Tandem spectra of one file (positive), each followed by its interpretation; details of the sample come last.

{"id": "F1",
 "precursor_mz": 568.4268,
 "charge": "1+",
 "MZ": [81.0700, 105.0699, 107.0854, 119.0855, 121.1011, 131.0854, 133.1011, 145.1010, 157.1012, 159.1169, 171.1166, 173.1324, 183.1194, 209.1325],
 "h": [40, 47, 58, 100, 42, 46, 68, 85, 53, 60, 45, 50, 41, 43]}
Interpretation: Fragments with one fitting formula: 173.1324 C13H17+, 171.1166 C13H15+, 159.1169 C12H15+, 157.1012 C12H13+, 145.1010 C11H13+, 133.1011 C10H13+, 131.0854 C10H11+, 121.1011 C9H13+, 119.0855 C9H11+, 107.0854 C8H11+, 105.0699 C8H9+, 81.0700 C6H9+. No formula scored well. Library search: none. RT = 370 s

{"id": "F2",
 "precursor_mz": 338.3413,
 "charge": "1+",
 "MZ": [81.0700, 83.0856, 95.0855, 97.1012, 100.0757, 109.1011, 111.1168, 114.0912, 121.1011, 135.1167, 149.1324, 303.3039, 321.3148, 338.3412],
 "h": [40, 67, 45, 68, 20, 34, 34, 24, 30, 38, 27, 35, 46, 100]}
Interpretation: Likely formula C22H43NO ([M+H]+, ion C22H44NO+). Class: Fatty Acyls. RT = 371 s.
Fragment ions: m/z 81.0700 C6H9+; m/z 83.0856 C6H11+; m/z 95.0855 C7H11+; m/z 97.1012 C7H13+; m/z 100.0757 C5H10NO+; m/z 109.1011 C8H13+; m/z 111.1168 C8H15+; m/z 114.0912 C6H12NO+; m/z 121.1011 C9H13+; m/z 135.1167 C10H15+; m/z 149.1324 C11H17+; m/z 303.3039 C22H39+; m/z 321.3148 C22H41O+; m/z 338.3412 C22H44NO+ (precursor)

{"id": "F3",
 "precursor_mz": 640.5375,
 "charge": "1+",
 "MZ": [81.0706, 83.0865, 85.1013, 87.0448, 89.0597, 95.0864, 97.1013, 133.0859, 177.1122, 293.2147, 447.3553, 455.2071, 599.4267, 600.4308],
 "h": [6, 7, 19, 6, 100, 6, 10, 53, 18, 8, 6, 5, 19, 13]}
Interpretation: [M+NH4]+ of C34H70O9; a weak lead is CCCCCCCCCCCCCCCCCCOCCOCCOCCOCCOCCOCCOCCOCCO or something close to it. Class: Organooxygen compounds. RT = 374 s.
Structure candidates for C34H70O9 [M+NH4]+, most likely first: 0.62 CCCCCCCCCCCCCCCCCCOCCOCCOCCOCCOCCOCCOCCOCCO; 0.38 other
Fragment ions: m/z 81.0706 C6H9+; m/z 83.0865 C6H11+; m/z 85.1013 C6H13+; m/z 87.0448 C4H7O2+; m/z 95.0864 C7H11+; m/z 97.1013 C7H13+

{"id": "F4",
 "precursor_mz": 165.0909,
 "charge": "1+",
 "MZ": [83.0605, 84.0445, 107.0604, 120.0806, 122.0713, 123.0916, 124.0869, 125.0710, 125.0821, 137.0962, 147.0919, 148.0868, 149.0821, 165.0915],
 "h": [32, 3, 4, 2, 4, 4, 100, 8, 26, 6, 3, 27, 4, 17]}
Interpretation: Ion formula probably C10H13O2+. This scan alone may not settle the call. RT = 372 s

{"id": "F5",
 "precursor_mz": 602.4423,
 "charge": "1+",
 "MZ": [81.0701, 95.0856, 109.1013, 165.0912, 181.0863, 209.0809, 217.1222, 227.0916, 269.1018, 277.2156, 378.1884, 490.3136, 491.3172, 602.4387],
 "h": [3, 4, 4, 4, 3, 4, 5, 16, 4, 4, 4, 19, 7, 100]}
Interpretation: Fragments with one fitting formula: 109.1013 C8H13+, 95.0856 C7H11+, 81.0701 C6H9+. No formula scored well. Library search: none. RT = 371 s

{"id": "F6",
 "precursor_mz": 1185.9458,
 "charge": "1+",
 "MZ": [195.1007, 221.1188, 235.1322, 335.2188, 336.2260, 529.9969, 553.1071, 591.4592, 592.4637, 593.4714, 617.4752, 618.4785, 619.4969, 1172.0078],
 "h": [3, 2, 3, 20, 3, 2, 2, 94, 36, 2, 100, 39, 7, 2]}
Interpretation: Ion formula probably C72H129O12+. This ion alone may not settle the call. Much of the strong signal is not assigned to this ion. RT = 370 s

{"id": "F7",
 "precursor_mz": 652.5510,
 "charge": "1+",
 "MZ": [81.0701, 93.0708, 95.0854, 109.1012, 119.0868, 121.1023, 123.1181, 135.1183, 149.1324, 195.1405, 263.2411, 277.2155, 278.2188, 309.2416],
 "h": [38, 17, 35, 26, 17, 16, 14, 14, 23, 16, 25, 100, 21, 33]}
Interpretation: Ion formula probably C39H74NO6+. This ion alone may not settle the call. RT = 374 s.
Fragment ions: m/z 81.0701 C6H9+; m/z 93.0708 C7H9+; m/z 95.0854 C7H11+; m/z 109.1012 C8H13+; m/z 121.1023 C9H13+; m/z 149.1324 C11H17+; m/z 277.2155 C18H29O2+; m/z 309.2416 C19H33O3+

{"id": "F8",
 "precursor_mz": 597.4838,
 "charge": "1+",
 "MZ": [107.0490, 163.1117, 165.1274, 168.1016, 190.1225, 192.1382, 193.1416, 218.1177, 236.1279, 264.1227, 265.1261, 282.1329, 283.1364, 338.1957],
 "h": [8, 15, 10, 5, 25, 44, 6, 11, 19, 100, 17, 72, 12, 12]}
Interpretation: Ion formula probably C39H65O4+. This scan alone may not settle the call. Much of the strong signal is not assigned to this ion. RT = 372 s

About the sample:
Organism or sample type: Zea mays with Bacillus subtilis
Mass spectrometer: Q-Exactive
Preparation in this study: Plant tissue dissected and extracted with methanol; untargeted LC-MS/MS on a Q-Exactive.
Run details: material: corn plant tissue; extract: methanol; treatment: Bacillus subtilis inoculation
Project: Corn-Bacillus Interaction V
